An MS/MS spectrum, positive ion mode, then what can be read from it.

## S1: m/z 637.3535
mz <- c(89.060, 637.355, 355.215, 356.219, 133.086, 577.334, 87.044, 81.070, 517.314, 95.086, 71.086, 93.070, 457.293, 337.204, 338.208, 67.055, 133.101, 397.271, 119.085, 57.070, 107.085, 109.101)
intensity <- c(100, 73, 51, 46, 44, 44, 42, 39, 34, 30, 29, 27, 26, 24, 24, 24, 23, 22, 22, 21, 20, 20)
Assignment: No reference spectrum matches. No formula scored well. Precursor loses C2H4O2 to 577.334, C6H12O6 to 457.293. Small ions: 133.101 C10H13+, 119.085 C9H11+, 109.101 C8H13+, 107.085 C8H11+, 95.086 C7H11+, 93.070 C7H9+, 89.060 C4H9O2+, 87.044 C4H7O2+, 81.070 C6H9+, 71.086 C5H11+, 67.055 C5H7+, 57.070 C4H9+. Commonly read as 89.060 (polyethylene glycol unit), though other structures fit. RT 7.0 min.

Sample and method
Species: Homo sapiens
Instrument: Q Exactive
Study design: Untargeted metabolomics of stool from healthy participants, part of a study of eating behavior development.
Extract: ethanol-water (9:1)
Clinical group: healthy
Method: C18 RP-UHPLC, Q Exactive, positive mode
Material: stool
Dataset: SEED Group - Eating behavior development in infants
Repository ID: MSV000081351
